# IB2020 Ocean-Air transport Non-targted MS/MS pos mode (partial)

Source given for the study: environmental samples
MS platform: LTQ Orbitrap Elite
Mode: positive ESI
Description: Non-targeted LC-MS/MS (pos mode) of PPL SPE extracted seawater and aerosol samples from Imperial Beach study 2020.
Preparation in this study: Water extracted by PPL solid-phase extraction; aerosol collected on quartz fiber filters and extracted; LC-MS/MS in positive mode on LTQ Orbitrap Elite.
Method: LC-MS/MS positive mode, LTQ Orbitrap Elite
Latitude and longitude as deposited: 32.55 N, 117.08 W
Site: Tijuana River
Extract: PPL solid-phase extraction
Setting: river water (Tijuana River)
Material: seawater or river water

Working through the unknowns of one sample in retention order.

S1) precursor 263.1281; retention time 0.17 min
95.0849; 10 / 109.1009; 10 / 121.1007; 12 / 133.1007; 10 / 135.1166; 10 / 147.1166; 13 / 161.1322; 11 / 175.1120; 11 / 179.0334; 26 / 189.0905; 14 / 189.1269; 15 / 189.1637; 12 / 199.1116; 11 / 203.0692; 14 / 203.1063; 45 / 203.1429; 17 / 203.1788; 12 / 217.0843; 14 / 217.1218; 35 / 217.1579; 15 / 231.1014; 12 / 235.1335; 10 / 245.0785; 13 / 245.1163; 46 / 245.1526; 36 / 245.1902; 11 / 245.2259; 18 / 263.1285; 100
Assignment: Losses from the precursor: H2O to 245.1163, CH2O2 to 217.1218, C2H4O2 to 203.1063, C2H2O3 to 189.1269. By mass alone: 161.1322 C12H17+, 147.1166 C11H15+, 135.1166 C10H15+, 133.1007 C10H13+, 121.1007 C9H13+, 109.1009 C8H13+, 95.0849 C7H11+.

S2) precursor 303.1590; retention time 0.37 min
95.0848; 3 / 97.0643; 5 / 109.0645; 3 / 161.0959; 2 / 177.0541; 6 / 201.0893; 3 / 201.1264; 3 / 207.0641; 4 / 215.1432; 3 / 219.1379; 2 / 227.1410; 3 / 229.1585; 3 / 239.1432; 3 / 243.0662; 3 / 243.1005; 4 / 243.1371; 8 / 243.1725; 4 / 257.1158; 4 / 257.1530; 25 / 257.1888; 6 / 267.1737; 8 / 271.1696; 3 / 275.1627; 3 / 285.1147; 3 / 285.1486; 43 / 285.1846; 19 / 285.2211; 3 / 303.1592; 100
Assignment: Ion formula C18H23O4+; adduct and structure open.

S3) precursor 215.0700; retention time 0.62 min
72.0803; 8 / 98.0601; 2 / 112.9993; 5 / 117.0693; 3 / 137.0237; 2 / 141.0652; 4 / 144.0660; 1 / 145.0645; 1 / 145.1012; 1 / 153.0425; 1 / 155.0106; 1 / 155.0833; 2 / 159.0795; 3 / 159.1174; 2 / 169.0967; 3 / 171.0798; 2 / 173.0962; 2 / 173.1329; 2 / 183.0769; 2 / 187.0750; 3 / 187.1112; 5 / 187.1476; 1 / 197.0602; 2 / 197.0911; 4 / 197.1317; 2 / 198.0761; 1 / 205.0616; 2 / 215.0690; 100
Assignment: Losses from the precursor: CO to 187.0750, CO2 to 171.0798. By mass alone: 169.0967 C8H13N2O2+, 141.0652 C6H9N2O2+, 117.0693 C9H9+, 98.0601 C5H8NO+, 72.0803 C4H10N+.

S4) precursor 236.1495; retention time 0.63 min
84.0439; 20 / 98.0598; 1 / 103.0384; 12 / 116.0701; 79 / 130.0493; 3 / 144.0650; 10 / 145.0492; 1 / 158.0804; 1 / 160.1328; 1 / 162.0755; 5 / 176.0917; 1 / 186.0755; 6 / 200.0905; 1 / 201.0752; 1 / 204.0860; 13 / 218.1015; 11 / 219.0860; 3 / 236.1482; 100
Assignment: Best ion formula, uncertain: C10H22NO5+. Confidence 0.64.
Annotated peaks: 236.1482 C10H22NO5+ precursor | 162.0755 C6H12NO4+ | 116.0701 C5H10NO2+ | 103.0384 C4H7O3+ | 84.0439 C4H6NO+

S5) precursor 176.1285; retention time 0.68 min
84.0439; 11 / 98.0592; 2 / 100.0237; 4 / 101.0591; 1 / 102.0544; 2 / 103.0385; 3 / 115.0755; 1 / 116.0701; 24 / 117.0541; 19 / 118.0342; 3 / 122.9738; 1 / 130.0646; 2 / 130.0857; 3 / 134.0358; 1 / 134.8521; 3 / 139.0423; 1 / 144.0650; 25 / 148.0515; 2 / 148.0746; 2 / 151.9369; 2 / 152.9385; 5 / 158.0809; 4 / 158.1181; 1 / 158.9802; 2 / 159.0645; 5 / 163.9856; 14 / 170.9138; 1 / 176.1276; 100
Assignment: Ion formula C8H18NO3+; adduct and structure open.

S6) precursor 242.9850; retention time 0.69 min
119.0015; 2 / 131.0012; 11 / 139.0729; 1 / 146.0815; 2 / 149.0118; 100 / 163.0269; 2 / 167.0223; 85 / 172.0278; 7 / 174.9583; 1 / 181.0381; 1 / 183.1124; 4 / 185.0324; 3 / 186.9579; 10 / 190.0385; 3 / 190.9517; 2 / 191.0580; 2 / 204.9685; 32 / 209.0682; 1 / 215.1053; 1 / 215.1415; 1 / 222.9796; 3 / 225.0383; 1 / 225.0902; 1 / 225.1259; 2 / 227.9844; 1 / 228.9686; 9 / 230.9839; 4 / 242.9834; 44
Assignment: Reads as metal adduct ion. Confidence 0.74.

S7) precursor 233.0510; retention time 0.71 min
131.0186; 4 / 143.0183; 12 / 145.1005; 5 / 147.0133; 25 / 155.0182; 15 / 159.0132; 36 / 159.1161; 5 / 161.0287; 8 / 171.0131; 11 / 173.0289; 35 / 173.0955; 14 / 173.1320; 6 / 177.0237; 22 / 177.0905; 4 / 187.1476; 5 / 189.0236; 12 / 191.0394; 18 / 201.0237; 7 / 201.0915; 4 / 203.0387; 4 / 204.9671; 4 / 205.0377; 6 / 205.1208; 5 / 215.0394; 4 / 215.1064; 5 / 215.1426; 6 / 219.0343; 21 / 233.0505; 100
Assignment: Losses from the precursor: H2O to 215.0394, CH4O to 201.0237, C2H2O to 191.0394, C2H4O2 to 173.0289. Formula candidates: C8H14N2O2PS+ (score 0.09, explains 61%).

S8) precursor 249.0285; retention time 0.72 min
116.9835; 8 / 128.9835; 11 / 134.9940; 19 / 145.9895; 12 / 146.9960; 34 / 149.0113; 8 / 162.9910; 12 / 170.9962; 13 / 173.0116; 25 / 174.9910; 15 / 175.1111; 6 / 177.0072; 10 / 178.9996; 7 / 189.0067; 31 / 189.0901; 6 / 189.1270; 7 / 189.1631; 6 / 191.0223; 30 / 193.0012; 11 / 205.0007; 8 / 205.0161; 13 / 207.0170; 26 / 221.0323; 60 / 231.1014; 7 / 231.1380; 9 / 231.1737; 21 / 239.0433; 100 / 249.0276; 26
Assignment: Losses from the precursor: CO to 221.0323, C2H2O to 207.0170, C2H4O2 to 189.0067.

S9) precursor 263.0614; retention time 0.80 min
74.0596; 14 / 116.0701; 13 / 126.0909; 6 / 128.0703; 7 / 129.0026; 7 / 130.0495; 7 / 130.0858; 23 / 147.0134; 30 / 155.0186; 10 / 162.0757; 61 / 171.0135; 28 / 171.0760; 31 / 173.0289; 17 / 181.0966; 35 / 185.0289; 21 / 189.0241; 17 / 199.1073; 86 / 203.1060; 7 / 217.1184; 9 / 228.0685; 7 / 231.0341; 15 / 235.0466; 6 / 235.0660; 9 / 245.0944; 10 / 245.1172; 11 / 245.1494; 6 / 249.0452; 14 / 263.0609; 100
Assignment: Losses from the precursor: CO to 235.0660, CH4O to 231.0341. By mass alone: 171.0760 C7H11N2O3+, 116.0701 C5H10NO2+.

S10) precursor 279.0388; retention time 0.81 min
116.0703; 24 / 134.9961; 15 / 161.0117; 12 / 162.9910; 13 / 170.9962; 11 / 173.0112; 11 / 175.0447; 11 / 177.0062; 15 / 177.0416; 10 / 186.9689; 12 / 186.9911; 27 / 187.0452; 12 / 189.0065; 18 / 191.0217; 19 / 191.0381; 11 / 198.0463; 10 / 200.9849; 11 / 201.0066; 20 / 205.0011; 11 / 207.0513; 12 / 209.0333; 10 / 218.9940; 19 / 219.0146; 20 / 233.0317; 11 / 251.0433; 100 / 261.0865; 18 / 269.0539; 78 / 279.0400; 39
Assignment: Losses from the precursor: CO to 251.0433, CH2O2 to 233.0317. By mass alone: 116.0703 C5H10NO2+.

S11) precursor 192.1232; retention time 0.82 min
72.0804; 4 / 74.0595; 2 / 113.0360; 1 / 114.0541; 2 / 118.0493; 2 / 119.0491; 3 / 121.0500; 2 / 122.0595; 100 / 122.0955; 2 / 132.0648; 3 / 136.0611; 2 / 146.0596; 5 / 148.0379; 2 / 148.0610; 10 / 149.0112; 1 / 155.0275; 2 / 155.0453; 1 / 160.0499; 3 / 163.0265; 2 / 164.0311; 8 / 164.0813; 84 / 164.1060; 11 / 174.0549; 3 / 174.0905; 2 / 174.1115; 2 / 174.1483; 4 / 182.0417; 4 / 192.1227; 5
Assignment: Ion C8H18NO4+, likely [M+H]+ of C8H17NO4; structure open.

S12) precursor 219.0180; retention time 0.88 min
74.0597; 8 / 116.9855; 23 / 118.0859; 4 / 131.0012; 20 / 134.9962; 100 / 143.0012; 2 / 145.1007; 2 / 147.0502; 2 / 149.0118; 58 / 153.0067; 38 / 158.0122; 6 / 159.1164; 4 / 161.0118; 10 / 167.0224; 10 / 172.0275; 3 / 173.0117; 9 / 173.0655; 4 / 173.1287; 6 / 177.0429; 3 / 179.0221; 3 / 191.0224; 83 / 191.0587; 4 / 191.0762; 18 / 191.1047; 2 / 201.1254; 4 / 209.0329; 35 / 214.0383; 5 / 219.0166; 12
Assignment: Probably not a sample metabolite as such: calcium adduct ion, CaC6H11O6+. Confidence 0.94.

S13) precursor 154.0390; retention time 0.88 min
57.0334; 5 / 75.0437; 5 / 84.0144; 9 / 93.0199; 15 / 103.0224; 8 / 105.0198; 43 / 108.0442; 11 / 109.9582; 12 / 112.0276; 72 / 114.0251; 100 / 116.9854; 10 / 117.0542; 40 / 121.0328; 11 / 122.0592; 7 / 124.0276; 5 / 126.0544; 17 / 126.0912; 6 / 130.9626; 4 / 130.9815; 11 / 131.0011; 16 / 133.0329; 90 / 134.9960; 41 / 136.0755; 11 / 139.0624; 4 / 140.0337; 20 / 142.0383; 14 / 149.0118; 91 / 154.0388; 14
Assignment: Losses from the precursor: C2H2O to 112.0276. By mass alone: 108.0442 C6H6NO+, 75.0437 C3H7O2+.

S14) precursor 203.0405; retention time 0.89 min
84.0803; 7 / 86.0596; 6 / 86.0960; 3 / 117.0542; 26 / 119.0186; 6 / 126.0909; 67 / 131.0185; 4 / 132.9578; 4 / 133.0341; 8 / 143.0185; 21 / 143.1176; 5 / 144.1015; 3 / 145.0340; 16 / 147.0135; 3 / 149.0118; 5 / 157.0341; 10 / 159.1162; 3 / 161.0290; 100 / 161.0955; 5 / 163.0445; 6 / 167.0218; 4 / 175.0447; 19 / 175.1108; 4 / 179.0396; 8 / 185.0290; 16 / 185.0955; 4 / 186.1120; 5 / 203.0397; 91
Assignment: Losses from the precursor: H2O to 185.0290, CO to 175.0447, C2H2O to 161.0290, C2H4O2 to 143.0185.

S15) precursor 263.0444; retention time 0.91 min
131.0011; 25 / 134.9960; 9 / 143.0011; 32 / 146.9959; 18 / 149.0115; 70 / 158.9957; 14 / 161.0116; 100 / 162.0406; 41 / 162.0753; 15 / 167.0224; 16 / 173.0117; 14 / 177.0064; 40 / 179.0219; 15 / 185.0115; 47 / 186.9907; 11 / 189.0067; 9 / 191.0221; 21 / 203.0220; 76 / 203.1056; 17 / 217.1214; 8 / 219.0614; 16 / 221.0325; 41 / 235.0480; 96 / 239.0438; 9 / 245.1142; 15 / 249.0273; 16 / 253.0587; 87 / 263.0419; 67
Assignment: Reads as metal adduct ion. Confidence 0.67.
